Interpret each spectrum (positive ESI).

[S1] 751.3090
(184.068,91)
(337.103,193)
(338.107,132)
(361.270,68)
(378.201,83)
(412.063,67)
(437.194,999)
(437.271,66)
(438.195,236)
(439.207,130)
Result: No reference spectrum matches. Tentative formulas, best first: C40H51N2O8S2+ (score 0.14, explains 89%). Eluted at 6.1 min.

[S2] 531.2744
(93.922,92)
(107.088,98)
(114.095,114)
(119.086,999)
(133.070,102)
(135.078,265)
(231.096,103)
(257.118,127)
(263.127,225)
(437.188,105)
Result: Best ion formula, uncertain: C34H35N4O2+. Estimated probability 0.54. Eluted at 6.3 min.

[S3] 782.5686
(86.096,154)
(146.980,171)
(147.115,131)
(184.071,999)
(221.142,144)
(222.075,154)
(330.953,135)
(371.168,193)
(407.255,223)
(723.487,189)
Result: Best ion formula, uncertain: C44H81NO8P+. Eluted at 6.8 min.

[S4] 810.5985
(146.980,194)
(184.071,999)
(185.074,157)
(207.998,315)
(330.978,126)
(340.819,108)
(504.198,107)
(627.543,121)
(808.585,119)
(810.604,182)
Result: Best ion formula, uncertain: C46H85NO8P+. Eluted at 7.0 min.

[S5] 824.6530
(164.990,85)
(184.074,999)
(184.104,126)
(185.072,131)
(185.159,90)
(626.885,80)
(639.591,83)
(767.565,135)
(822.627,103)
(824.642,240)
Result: Likely the lipid PC O-40:4 (C48H90NO7P, [M+H]+). Estimated probability 0.74. Eluted at 7.7 min.

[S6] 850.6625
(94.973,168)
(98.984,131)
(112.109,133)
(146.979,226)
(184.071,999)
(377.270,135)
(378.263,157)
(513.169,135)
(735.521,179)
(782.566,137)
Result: Best ion formula, uncertain: C50H93NO7P+. A better scan would help confirm this. Eluted at 8.0 min.

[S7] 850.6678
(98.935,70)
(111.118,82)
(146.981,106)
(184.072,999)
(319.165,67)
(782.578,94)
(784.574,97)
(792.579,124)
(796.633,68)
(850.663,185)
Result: Likely the lipid PC O-42:5 (C50H92NO7P, [M+H]+). Estimated probability 0.74. Eluted at 8.6 min.

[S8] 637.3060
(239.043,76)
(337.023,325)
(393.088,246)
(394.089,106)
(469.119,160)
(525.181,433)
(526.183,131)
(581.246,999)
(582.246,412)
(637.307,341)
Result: Fragment formulas: 581.246 C29H43O8P2+, 525.181 C25H35O8P2+, 469.119 C21H27O8P2+, 393.088 C15H23O8P2+, 337.023 C11H15O8P2+, 239.043 C4H17O7P2+. Best ion formula, uncertain: C33H51O8P2+. Estimated probability 0.58. Eluted at 8.6 min.
Candidates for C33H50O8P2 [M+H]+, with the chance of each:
CC(C)(C)c1ccc(OP2(=O)OCC3(CO2)COP(=O)(Oc2ccc(C(C)(C)C)cc2C(C)(C)C)OC3)c(C(C)(C)C)c1: 0.47
something else: 0.53

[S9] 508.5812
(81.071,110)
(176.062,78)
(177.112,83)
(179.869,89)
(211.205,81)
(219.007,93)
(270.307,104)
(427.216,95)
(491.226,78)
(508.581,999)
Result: Best ion formula, uncertain: C35H74N+. Eluted at 9.3 min.

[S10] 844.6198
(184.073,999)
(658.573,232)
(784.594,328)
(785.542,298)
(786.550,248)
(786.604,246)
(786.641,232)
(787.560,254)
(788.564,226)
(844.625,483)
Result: Best ion formula, uncertain: C48H88NNaO7P+. This ion alone may not settle the call. Estimated probability 0.86. Eluted at 9.4 min.

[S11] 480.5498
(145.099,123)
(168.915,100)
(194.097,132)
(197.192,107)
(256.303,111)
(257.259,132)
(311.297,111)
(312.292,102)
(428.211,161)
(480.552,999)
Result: Best ion formula, uncertain: C33H70N+. Eluted at 9.6 min.

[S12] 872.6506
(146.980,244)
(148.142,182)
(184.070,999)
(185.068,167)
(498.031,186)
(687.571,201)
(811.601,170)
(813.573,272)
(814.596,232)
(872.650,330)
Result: Best ion formula, uncertain: C50H92NNaO7P+. This ion alone may not settle the call. Estimated probability 0.75. Eluted at 9.6 min.

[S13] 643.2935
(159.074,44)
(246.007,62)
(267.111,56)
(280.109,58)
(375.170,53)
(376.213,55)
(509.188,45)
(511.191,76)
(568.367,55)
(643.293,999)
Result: Best ion formula, uncertain: C33H50NaO7P2+. This ion alone may not settle the call. Eluted at 9.6 min.

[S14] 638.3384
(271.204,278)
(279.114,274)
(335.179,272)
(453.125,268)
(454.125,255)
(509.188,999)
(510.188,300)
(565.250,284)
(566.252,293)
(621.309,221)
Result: Best ion formula, uncertain: C33H54NO7P2+. Estimated probability 0.58. Eluted at 9.6 min.
Candidates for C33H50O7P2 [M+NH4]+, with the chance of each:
CC(C)(C)c1ccc(OP2OCC3(CO2)COP(=O)(Oc2ccc(C(C)(C)C)cc2C(C)(C)C)OC3)c(C(C)(C)C)c1: 0.12
something else: 0.88

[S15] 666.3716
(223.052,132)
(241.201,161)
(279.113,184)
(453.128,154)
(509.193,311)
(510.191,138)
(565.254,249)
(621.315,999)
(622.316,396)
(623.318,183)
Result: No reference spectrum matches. No formula scored well. Losses from the precursor: C2H7N to 621.315. Eluted at 9.7 min.

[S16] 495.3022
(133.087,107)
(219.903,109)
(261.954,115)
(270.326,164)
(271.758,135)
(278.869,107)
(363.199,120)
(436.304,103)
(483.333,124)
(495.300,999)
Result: Best ion formula, uncertain: C29H45NaO3P+. This ion alone may not settle the call. Eluted at 9.7 min.

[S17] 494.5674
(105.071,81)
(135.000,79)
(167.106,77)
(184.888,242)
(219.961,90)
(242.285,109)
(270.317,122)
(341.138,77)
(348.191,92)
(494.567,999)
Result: Best ion formula, uncertain: C34H72N+. A better scan would help confirm this. Eluted at 9.9 min.

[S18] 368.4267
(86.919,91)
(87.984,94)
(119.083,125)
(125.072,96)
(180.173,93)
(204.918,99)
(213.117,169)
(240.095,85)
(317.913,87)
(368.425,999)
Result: Best ion formula, uncertain: C25H54N+. A better scan would help confirm this. Eluted at 10.0 min.

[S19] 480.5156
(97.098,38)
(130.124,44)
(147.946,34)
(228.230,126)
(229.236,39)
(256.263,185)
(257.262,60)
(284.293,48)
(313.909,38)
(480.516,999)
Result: Best ion formula, uncertain: C32H66NO+. A better scan would help confirm this. Eluted at 10.0 min.

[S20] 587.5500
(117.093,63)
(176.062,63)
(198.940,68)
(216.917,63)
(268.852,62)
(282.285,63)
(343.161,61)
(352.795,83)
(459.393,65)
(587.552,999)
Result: Best ion formula, uncertain: C36H72N2NaO2+. This ion alone may not settle the call. Eluted at 10.2 min.

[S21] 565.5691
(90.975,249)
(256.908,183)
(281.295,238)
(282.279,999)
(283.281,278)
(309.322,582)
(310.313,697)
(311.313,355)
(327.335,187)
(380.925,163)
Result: Best ion formula, uncertain: C36H73N2O2+. A better scan would help confirm this. Eluted at 10.3 min.

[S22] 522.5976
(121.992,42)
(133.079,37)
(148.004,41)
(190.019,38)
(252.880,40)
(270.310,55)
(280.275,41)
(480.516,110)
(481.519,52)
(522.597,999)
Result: Best ion formula, uncertain: C36H76N+. Eluted at 10.4 min.

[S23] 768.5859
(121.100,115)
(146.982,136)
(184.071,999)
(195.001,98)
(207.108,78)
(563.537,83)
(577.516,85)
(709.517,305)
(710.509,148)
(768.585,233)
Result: Best ion formula, uncertain: C44H83NO7P+. A better scan would help confirm this. Eluted at 10.4 min.

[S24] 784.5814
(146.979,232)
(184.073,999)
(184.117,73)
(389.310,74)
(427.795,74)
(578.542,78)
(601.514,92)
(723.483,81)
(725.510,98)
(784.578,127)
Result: Ion C44H83NO8P+, likely [M+H]+ of C44H82NO8P; structure open. Estimated probability 0.78. Eluted at 10.5 min.

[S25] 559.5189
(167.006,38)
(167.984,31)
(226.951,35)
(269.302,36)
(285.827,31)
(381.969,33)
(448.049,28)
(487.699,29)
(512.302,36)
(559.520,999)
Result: Best ion formula, uncertain: C34H68N2NaO2+. This ion alone may not settle the call. Eluted at 10.5 min.

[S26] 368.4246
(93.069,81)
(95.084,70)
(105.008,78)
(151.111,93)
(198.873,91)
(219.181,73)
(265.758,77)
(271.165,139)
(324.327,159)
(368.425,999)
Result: Best ion formula, uncertain: C25H54N+. A better scan would help confirm this. Eluted at 10.5 min.

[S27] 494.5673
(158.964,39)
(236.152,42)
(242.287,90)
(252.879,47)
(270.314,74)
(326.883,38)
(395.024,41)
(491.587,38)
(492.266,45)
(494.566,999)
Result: Best ion formula, uncertain: C34H72N+. A better scan would help confirm this. Eluted at 10.7 min.

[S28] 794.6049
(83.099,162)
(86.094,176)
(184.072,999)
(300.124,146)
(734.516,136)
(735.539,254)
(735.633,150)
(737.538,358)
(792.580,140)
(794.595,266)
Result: Best ion formula, uncertain: C46H85NO7P+. A better scan would help confirm this. Eluted at 10.7 min.

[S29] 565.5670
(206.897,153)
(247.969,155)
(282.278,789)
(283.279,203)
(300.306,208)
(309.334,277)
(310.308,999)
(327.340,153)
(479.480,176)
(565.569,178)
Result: Fragment formulas: 479.480 C32H63O2+, 282.278 C18H36NO+. Best ion formula, uncertain: C36H73N2O2+. Much of the strong signal is not assigned to this ion. Eluted at 10.8 min.

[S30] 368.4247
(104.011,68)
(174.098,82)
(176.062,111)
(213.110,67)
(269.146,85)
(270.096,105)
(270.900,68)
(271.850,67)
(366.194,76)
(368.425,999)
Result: Best ion formula, uncertain: C25H54N+. Eluted at 11.0 min.

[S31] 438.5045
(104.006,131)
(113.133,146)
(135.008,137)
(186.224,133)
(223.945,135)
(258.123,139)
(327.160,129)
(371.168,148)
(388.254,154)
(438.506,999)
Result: Best ion formula, uncertain: C30H64N+. A better scan would help confirm this. Much of the strong signal is not assigned to this ion. Eluted at 11.4 min.

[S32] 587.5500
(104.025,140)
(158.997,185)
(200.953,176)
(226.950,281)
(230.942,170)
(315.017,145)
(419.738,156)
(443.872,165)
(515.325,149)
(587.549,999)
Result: Best ion formula, uncertain: C36H72N2NaO2+. This ion alone may not settle the call. Much of the strong signal is not assigned to this ion. Eluted at 11.9 min.

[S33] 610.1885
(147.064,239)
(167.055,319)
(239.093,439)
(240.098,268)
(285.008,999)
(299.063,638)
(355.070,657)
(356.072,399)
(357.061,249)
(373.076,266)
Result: Likely siloxane background ion. A better scan would help confirm this. Estimated probability 0.91. Eluted at 12.3 min.

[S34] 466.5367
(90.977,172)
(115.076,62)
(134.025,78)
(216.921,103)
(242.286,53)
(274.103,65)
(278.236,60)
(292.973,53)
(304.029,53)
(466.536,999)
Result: Best ion formula, uncertain: C32H68N+. A better scan would help confirm this. Eluted at 12.6 min.

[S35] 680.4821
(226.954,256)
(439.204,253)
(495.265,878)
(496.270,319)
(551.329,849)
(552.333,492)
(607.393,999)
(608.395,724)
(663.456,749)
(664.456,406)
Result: Likely Tris(2,4-di-tert-butylphenyl)phosphate, CC(C)(C)c1ccc(OP(=O)(Oc2ccc(C(C)(C)C)cc2C(C)(C)C)Oc2ccc(C(C)(C)C)cc2C(C)(C)C)c(C(C)(C)C)c1 (C42H63O4P, [M+NH4]+). Estimated probability 0.78. Eluted at 12.6 min.
Candidates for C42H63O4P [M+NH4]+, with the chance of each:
Tris(2,4-di-tert-butylphenyl)phosphate, CC(C)(C)c1ccc(OP(=O)(Oc2ccc(C(C)(C)C)cc2C(C)(C)C)Oc2ccc(C(C)(C)C)cc2C(C)(C)C)c(C(C)(C)C)c1: 0.78
something else: 0.22

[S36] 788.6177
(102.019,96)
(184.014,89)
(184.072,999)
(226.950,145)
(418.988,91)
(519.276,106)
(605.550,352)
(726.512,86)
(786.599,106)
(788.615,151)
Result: Likely the lipid PC 36:1 (C44H86NO8P, [M+H]+). Estimated probability 0.74. Eluted at 13.1 min.

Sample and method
Organism: Homo sapiens
Acquired on: maXis
Preparation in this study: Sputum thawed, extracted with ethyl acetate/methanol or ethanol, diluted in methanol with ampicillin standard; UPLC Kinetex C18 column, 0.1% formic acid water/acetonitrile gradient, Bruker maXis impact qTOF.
Sample: material: mouth rinse; method: C18 reversed-phase, positive ESI, maXis qTOF
Title: Cross Sectional CF Sputum Samples
Keywords: cystic fibrosis, sputum
